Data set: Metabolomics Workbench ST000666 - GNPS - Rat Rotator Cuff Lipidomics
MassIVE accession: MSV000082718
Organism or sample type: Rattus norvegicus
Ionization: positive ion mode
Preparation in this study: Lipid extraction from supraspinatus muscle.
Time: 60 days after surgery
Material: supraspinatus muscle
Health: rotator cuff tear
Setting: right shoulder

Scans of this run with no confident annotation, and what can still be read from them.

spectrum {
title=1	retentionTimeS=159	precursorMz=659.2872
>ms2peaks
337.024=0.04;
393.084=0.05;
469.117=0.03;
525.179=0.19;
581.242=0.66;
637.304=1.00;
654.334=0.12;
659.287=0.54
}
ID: Best ion formula, uncertain: C33H50NaO8P2+.

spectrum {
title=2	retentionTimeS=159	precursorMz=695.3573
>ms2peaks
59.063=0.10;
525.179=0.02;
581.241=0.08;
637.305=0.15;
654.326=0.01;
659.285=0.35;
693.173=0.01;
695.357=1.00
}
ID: Best ion formula, uncertain: C35H57N2O8P2+. This ion alone may not settle the call.

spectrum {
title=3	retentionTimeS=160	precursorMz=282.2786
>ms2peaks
55.057=0.04;
57.073=0.03;
69.072=0.05;
71.087=0.02;
81.071=0.02;
83.087=0.05;
95.086=0.02 [C7H11+ loss of C11H25NO];
97.102=0.04 [C7H13+ loss of C11H23NO];
100.076=0.01 [C5H10NO+ loss of C13H26];
109.102=0.01 [C8H13+ loss of C10H23NO];
111.117=0.02 [C8H15+ loss of C10H21NO];
114.092=0.02 [C6H12NO+ loss of C12H24];
121.101=0.02 [C9H13+ loss of C9H23NO];
135.117=0.03 [C10H15+ loss of C8H21NO];
149.132=0.03 [C11H17+ loss of C7H19NO];
163.148=0.03;
177.164=0.02;
240.269=0.01 [C16H34N+ loss of C2H2O];
247.242=0.14 [C18H31+ loss of H2O + NH3];
256.264=0.31 [C16H34NO+ loss of C2H2];
265.253=0.15 [C18H33O+ loss of NH3];
282.280=1.00 [precursor]
}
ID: Probably FA 18:1 amide, C18H35NO, as [M+H]+.

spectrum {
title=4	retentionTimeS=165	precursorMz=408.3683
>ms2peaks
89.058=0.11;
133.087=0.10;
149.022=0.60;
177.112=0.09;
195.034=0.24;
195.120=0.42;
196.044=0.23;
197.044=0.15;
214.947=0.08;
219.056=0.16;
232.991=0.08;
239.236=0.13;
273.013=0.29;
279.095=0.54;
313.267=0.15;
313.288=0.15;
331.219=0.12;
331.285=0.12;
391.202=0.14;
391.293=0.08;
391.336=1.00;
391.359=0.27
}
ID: Best ion formula, uncertain: C22H50NO5+. A better scan would help confirm this. Much of the strong signal is not assigned to this ion.

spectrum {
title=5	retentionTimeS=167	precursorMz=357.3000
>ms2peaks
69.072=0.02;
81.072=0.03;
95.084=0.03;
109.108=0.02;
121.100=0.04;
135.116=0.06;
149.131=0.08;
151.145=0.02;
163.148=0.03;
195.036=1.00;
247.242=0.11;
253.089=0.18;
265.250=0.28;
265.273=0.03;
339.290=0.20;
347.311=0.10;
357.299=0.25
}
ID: Ion formula C21H41O4+; adduct and structure open. A better scan would help confirm this. Much of the strong signal is not assigned to this ion.

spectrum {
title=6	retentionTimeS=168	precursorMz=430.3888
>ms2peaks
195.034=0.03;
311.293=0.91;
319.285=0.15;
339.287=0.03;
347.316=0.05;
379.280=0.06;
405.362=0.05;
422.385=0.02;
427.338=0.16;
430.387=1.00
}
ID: Ranked ion formulas (unconfirmed): C25H52NO4+ (score 0.57, explains 43%). Under C25H52NO4+: fragment formulas: 347.316 C20H43O4+, 319.285 C18H39O4+, 311.293 C20H39O2+.

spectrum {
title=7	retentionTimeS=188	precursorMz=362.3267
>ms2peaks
57.073=0.03;
71.088=0.03;
95.087=0.03;
253.252=0.27 [C17H33O+ loss of C3H11NO3];
271.263=0.06 [C17H35O2+ loss of C3H9NO2];
283.263=0.07 [C18H35O2+ loss of C2H9NO2];
327.289=1.00 [C20H39O3+ loss of H2O + NH3];
345.300=0.54 [C20H41O4+ loss of NH3];
362.326=0.06 [precursor]
}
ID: Probably MG 17:0, C20H40O4, as [M+NH4]+.

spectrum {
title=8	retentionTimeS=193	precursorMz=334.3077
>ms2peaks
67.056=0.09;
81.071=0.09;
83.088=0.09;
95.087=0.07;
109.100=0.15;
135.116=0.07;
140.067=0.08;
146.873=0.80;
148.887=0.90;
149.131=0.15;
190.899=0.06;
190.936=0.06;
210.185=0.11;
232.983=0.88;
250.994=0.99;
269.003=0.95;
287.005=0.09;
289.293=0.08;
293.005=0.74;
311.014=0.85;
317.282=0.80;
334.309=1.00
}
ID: Best ion formula, uncertain: C22H40NO+. Much of the strong signal is not assigned to this ion.

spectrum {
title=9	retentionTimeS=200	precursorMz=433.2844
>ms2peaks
188.106=0.06 [C12H14NO+];
195.035=0.02;
202.123=0.01 [C13H16NO+];
203.117=0.03 [C12H15N2O+];
214.122=0.01 [C14H16NO+];
216.137=0.11 [C14H18NO+];
231.148=0.07 [C14H19N2O+];
239.001=0.02;
256.300=0.02;
258.184=0.01 [C17H24NO+ loss of C11H13NO];
279.094=0.02;
333.158=0.02 [C21H21N2O2+ loss of C7H16];
337.269=0.03;
349.191=0.01 [C22H25N2O2+ loss of C6H12];
361.194=0.02;
372.197=0.01;
375.207=0.12 [C24H27N2O2+ loss of C4H10];
377.223=0.07 [C24H29N2O2+ loss of C4H8];
389.222=0.01 [C25H29N2O2+ loss of C3H8];
416.258=0.03 [C28H34NO2+ loss of NH3];
418.258=0.04;
433.284=1.00 [precursor]
}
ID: Tentatively CCOc1ccc2c(c1)C(C)=CC(C)(C)N2c1cc(OCC)cc2c1NC(C)(C)C=C2C (C28H36N2O2, [M+H]+).
Candidates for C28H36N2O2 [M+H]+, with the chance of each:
  CCOc1ccc2c(c1)C(C)=CC(C)(C)N2c1cc(OCC)cc2c1NC(C)(C)C=C2C: 0.69
  other: 0.31

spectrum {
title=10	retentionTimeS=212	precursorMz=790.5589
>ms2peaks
184.073=0.19 [C5H15NO4P+];
650.437=0.01;
772.549=0.21 [C42H79NO9P+ loss of H2O];
788.064=0.01;
790.560=1.00 [precursor]
}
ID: Best ion formula, uncertain: C42H81NO10P+.

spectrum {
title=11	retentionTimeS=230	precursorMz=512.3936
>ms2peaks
301.290=0.17 [C22H37+];
317.318=0.03;
319.300=0.58 [C22H39O+ loss of C7H15NO5];
333.312=0.04;
335.333=0.06;
336.326=1.00 [C22H42NO+ loss of C7H12O5];
361.310=0.03;
363.327=0.06 [C24H43O2+ loss of C5H11NO4];
379.357=0.18 [C25H47O2+ loss of C4H7NO4];
381.338=0.03;
389.343=0.04 [C26H45O2+ loss of C3H9NO4];
403.356=0.04;
407.353=0.05 [C26H47O3+ loss of C3H7NO3];
421.366=0.33 [C27H49O3+ loss of C2H5NO3];
431.345=0.03;
435.348=0.03;
449.361=0.14 [C28H49O4+ loss of CH5NO2];
459.350=0.03;
467.372=0.21 [C28H51O5+ loss of CH3NO];
477.356=0.17 [C29H49O5+ loss of H2O + NH3];
495.367=0.25 [C29H51O6+ loss of NH3];
512.398=0.42 [precursor]
}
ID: Best ion formula, uncertain: C29H54NO6+. A better scan would help confirm this.

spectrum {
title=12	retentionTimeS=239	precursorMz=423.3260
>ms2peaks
81.071=0.05 [C6H9+];
95.085=0.02;
137.095=0.03;
137.130=0.03;
149.095=0.04 [C10H13O+];
149.132=0.08 [C11H17+];
163.149=0.03;
165.090=0.75 [C10H13O2+];
177.090=0.04;
191.105=0.06;
191.180=0.03;
203.106=0.04 [C13H15O2+];
203.178=0.04 [C15H23+];
205.122=0.18 [C13H17O2+];
205.194=0.03;
217.121=0.03;
231.136=0.07;
245.154=0.03;
273.186=0.07;
341.247=0.06 [C23H33O2+ loss of C6H10];
363.253=0.03;
423.324=1.00 [precursor]
}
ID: Best ion formula, uncertain: C29H43O2+. Class: Prenol lipids.
Candidates, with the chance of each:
  Vatiquinone, CC(C)=CCCC(C)=CCCC(C)=CCCC(C)(O)CCC1=C(C)C(=O)C(C)=C(C)C1=O as [M+H-H2O]+: 0.25
  CC(C)=CCCC(C)=CC=CC(C)=CCCC1(C)CCc2c(C)c(O)c(C)c(C)c2O1 as [M+H]+: 0.17
  other: 0.58

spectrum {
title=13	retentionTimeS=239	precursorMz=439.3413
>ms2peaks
149.133=0.05 [C11H17+];
163.149=0.05 [C12H19+];
165.090=0.21 [C10H13O2+];
203.107=0.04 [C13H15O2+];
205.122=0.08 [C13H17O2+];
205.194=0.04 [C15H25+];
259.246=0.04;
273.184=0.04;
315.303=0.18 [C23H39+ loss of C3H8O5];
317.320=0.06 [C23H41+ loss of C3H6O5];
333.315=0.35 [C23H41O+ loss of C3H6O4];
335.330=0.07 [C23H43O+ loss of C3H4O4];
341.246=0.05 [C23H33O2+ loss of C3H14O3];
343.298=0.04 [C24H39O+ loss of C2H8O4];
351.326=0.36 [C23H43O2+ loss of C3H4O3];
361.310=0.12 [C24H41O2+ loss of C2H6O3];
377.342=0.06 [C25H45O2+ loss of CH2O3];
379.326=0.09;
395.351=0.09 [C25H47O3+ loss of CO2];
421.328=0.06;
423.325=1.00;
439.342=0.54 [precursor]
}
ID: Best ion formula, uncertain: C26H47O5+. A better scan would help confirm this.

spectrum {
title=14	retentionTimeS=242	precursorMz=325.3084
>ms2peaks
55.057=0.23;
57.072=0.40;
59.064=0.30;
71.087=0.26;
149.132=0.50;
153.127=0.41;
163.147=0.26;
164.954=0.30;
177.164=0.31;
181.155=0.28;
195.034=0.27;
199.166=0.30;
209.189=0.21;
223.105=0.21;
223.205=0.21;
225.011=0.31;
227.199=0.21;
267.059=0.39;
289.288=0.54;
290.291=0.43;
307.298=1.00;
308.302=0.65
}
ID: Best ion formula, uncertain: C21H41O2+.

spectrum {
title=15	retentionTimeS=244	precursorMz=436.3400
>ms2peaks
149.023=1.00 [C8H5O3+];
167.033=0.13 [C8H7O4+];
195.036=0.04;
197.039=0.03;
242.287=0.04;
279.160=0.16 [C16H23O4+ loss of C10H23N];
312.297=0.08;
391.283=0.35 [C24H39O4+ loss of C2H7N];
436.338=0.05 [precursor]
}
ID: C26H46NO4+; most likely C26H42O4 as [M+NH4]+. No structure assigned. Class: Benzene and substituted derivatives. A better scan would help confirm this.

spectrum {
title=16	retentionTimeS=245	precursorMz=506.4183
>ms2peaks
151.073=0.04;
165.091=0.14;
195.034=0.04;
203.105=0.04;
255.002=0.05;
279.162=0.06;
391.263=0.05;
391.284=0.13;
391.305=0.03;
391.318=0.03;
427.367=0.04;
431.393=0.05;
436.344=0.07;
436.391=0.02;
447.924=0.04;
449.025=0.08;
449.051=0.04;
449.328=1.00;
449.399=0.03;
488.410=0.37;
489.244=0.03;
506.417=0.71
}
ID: Best ion formula, uncertain: C31H56NO4+.

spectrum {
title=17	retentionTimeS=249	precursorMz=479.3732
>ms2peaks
151.075=0.06 [C9H11O2+];
153.054=0.16 [C8H9O3+];
163.073=0.03;
165.090=0.07 [C10H13O2+];
177.090=0.03 [C11H13O2+];
179.106=0.03 [C11H15O2+];
191.106=0.03 [C12H15O2+];
233.151=0.02;
237.149=0.03 [C14H21O3+];
251.162=0.04 [C15H23O3+];
265.179=0.07 [C16H25O3+];
279.194=0.06 [C17H27O3+];
293.210=0.07 [C18H29O3+ loss of C11H22O2];
307.225=0.07 [C19H31O3+ loss of C10H20O2];
321.240=0.08 [C20H33O3+ loss of C9H18O2];
335.255=0.05;
391.321=0.08 [C25H43O3+ loss of C4H8O2];
419.321=0.02;
419.351=0.38 [C27H47O3+ loss of C2H4O2];
461.362=0.24 [C29H49O4+ loss of H2O];
462.365=0.04;
479.372=1.00 [precursor]
}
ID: C29H51O5+; most likely C29H50O5 as [M+H]+. No structure assigned.

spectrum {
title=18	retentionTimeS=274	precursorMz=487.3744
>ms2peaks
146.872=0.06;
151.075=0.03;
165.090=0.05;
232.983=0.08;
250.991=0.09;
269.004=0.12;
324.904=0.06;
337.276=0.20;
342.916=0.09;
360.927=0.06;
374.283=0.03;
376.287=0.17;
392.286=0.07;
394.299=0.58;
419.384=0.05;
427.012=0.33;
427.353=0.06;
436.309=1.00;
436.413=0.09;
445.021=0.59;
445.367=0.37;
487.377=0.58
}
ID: Best ion formula, uncertain: C31H51O4+. A better scan would help confirm this. Much of the strong signal is not assigned to this ion.

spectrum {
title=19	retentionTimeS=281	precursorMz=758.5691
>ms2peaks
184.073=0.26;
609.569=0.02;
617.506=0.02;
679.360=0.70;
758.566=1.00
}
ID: Best ion formula, uncertain: C42H81NO8P+.

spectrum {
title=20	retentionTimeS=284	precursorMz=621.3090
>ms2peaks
215.142=0.02 [C15H19O+];
223.051=0.07 [C11H12O3P+];
241.061=0.01 [C11H14O4P+];
269.003=0.01;
271.206=0.04 [C19H27O+];
279.113=0.07;
324.905=0.01;
335.175=0.07;
338.341=0.02;
342.918=0.02;
427.009=0.06;
427.355=0.03 [C29H47O2+ loss of C4H4O5P2];
433.157=0.03;
445.021=0.12;
448.993=0.06;
453.121=0.09 [C21H27O7P2+ loss of C12H24];
509.184=0.32 [C25H35O7P2+ loss of C8H16];
509.295=0.06 [C28H47O4P2+ loss of C5H4O3];
509.430=0.10;
565.246=0.17 [C29H43O7P2+ loss of C4H8];
603.024=0.07;
621.307=1.00 [precursor]
}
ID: C33H51O7P2+; most likely C33H50O7P2 as [M+H]+. No structure assigned. A better scan would help confirm this.
Candidates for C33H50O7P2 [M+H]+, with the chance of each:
  CC(C)(C)c1ccc(OP2OCC3(CO2)COP(=O)(Oc2ccc(C(C)(C)C)cc2C(C)(C)C)OC3)c(C(C)(C)C)c1: 0.29
  CC(C)(C)c1ccc(OP2(=O)OCC3(CO2)COP(=O)(c2ccc(C(C)(C)C)cc2C(C)(C)C)OC3)c(C(C)(C)C)c1 (in silico): 0.03
  other: 0.68

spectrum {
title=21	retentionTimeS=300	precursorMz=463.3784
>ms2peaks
137.060=0.06 [C8H9O2+];
139.074=0.08;
159.114=0.04;
161.137=0.08;
165.091=0.05 [C10H13O2+];
177.091=0.26 [C11H13O2+];
247.177=0.05;
287.276=0.05;
289.213=0.07;
383.337=0.09;
399.367=0.14;
401.189=0.23;
401.211=0.05;
401.289=0.05;
401.339=1.00 [C27H45O2+ loss of C2H6O2];
401.377=0.05 [C28H49O+ loss of CH2O3];
403.357=0.10 [C27H47O2+ loss of C2H4O2];
417.367=0.10;
417.380=0.07;
427.354=0.11;
445.366=0.62 [C29H49O3+ loss of H2O];
463.378=0.72 [precursor]
}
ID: Best ion formula, uncertain: C29H51O4+.
Candidates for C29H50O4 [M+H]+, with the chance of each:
  Alpha-Tocospiro A, CC(=O)C1(O)C(C)=C(C)C(=O)C12CCC(C)(CCCC(C)CCCC(C)CCCC(C)C)O2: 0.15
  CC(=O)C12OC(C)(CCCC(C)CCCC(C)CCCC(C)C)CCC1(O)C(=O)C(C)=C2C: 0.04
  CC1=C(C)C2(OO)OC(C)(CCCC(C)CCCC(C)CCCC(C)C)CCC2=C(C)C1=O: 0.03
  other: 0.78

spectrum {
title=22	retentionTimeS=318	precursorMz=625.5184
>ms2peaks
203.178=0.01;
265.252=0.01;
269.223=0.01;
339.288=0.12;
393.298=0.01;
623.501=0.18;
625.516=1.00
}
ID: Best ion formula, uncertain: C41H69O4+. A better scan would help confirm this.
